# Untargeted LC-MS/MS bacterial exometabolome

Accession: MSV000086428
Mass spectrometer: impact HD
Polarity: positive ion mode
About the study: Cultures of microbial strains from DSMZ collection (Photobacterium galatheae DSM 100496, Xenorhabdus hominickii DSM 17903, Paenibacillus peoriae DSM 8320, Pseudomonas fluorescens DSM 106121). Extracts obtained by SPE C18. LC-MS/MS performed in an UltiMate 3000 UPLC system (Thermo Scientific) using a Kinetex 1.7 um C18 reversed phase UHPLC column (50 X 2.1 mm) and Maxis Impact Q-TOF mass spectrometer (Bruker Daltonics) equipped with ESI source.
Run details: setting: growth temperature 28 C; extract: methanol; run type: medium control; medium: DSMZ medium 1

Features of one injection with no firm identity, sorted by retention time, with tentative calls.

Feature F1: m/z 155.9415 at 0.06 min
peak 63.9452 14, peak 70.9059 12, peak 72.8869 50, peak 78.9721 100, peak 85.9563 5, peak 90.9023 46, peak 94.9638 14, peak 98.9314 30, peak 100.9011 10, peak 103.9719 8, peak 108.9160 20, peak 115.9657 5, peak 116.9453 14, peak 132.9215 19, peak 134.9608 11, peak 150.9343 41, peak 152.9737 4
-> Reads as inorganic or metal-containing ion.

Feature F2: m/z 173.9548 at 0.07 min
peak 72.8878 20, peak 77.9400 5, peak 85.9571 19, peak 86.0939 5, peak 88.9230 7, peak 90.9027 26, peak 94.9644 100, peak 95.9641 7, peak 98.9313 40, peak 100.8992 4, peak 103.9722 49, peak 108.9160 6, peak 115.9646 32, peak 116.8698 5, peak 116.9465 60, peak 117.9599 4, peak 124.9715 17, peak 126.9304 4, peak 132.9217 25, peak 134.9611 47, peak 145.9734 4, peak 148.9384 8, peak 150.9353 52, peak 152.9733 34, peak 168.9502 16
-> Reads as inorganic or metal-containing ion.

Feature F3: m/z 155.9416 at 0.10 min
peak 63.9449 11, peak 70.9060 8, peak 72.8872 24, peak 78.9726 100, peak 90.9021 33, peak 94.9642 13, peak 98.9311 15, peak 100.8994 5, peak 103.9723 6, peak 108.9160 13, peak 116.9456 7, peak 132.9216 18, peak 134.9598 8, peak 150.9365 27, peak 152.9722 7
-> Reads as inorganic or metal-containing ion.

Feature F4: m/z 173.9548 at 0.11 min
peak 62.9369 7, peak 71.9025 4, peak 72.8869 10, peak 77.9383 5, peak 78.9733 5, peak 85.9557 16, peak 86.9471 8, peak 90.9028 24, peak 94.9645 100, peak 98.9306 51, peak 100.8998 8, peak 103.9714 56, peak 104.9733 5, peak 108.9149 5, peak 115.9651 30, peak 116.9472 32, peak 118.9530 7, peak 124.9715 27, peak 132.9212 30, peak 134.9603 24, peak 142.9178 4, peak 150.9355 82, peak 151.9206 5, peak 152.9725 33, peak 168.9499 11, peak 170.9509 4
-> Reads as inorganic or metal-containing ion.

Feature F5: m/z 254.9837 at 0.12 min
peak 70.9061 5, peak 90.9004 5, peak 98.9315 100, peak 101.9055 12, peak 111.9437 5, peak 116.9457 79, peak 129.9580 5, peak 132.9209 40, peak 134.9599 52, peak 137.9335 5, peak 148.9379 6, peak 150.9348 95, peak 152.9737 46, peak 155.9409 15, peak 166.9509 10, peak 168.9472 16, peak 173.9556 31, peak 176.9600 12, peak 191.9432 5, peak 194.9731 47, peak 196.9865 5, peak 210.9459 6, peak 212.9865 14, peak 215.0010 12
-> Reads as inorganic or metal-containing ion.

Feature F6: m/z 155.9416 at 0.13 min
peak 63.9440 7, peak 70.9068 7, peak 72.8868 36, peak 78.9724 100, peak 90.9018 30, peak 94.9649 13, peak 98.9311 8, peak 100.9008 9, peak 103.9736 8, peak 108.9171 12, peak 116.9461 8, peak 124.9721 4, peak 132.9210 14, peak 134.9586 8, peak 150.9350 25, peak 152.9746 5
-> Reads as inorganic or metal-containing ion.

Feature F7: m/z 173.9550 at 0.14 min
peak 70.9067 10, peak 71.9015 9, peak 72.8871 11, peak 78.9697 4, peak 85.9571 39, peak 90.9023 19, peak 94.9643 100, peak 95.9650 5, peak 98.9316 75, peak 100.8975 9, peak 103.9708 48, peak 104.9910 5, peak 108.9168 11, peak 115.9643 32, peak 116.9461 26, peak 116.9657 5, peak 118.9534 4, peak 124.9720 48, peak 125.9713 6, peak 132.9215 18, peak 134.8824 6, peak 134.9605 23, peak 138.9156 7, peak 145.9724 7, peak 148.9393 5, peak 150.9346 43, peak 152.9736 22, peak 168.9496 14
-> Reads as inorganic or metal-containing ion.

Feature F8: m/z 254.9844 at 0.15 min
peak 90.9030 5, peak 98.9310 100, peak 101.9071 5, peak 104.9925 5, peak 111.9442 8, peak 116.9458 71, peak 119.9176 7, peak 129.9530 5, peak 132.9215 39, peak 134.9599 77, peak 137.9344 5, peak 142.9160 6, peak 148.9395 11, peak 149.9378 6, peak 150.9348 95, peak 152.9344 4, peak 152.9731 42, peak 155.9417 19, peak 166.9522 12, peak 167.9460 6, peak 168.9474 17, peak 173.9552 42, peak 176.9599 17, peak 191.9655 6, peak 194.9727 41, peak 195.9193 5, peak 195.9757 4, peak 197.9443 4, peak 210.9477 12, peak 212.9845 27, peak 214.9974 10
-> Reads as inorganic or metal-containing ion.

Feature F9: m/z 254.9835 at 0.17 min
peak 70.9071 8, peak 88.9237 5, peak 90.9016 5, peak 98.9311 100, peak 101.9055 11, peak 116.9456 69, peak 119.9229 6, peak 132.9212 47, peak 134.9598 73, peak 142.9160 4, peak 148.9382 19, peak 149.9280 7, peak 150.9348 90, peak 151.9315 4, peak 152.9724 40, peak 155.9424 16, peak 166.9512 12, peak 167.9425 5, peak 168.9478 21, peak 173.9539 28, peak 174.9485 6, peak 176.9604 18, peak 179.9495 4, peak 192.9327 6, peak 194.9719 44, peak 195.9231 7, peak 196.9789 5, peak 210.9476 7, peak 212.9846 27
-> Reads as inorganic or metal-containing ion.

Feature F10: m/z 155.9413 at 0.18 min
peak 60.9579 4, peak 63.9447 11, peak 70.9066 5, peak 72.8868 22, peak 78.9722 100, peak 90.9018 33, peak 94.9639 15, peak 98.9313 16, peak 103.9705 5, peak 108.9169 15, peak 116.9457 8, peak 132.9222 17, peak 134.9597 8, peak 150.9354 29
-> Reads as inorganic or metal-containing ion.

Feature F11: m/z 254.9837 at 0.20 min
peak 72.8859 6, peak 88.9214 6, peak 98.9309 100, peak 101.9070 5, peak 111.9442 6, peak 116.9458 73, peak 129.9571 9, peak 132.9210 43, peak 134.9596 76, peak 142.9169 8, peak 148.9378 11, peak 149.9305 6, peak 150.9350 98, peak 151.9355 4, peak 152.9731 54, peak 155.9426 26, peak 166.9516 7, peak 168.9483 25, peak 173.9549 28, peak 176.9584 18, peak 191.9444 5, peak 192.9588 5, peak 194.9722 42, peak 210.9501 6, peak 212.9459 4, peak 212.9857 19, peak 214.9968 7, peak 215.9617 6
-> Reads as inorganic or metal-containing ion.

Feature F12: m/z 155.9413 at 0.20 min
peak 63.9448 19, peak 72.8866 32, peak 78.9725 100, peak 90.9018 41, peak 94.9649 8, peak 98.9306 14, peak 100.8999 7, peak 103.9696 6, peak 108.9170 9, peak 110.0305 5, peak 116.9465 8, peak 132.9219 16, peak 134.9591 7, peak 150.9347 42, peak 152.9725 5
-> Reads as inorganic or metal-containing ion.

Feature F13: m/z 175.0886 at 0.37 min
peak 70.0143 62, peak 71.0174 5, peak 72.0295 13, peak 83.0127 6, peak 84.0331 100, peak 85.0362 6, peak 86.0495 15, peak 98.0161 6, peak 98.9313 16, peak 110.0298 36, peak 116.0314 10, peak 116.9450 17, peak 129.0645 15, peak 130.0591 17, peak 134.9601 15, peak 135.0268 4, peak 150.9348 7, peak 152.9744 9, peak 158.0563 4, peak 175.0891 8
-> Best ion formula, uncertain: C10H11N2O+. This spectrum alone may not be enough to confirm it. Some main peaks are unassigned, so the spectrum may be mixed.

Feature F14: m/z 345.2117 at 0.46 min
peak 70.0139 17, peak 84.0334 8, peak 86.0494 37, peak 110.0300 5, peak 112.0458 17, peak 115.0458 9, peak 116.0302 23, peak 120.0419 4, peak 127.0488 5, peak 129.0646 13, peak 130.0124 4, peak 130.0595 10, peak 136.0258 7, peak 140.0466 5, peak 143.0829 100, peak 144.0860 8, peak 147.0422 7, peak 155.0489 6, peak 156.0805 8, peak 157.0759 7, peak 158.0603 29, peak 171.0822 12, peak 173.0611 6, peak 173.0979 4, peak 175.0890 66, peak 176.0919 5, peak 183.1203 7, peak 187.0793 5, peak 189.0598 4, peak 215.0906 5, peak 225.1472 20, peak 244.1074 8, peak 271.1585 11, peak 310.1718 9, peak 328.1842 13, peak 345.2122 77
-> Losses from the precursor: NH3 to 328.1842. By mass alone: 156.0805 C11H10N+.

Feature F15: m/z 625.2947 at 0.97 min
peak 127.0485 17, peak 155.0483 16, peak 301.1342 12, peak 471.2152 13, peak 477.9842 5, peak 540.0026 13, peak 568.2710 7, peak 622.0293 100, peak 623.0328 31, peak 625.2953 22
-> Best ion formula, uncertain: C29H42N6NaO8+. This spectrum alone may not be enough to confirm it. Some main peaks are unassigned, so the spectrum may be mixed.

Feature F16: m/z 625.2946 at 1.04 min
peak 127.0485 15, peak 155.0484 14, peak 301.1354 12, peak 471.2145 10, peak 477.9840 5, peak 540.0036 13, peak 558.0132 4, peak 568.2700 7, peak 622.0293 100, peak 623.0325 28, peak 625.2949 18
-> Best ion formula, uncertain: C29H42N6NaO8+. This spectrum alone may not be enough to confirm it. Some main peaks are unassigned, so the spectrum may be mixed.
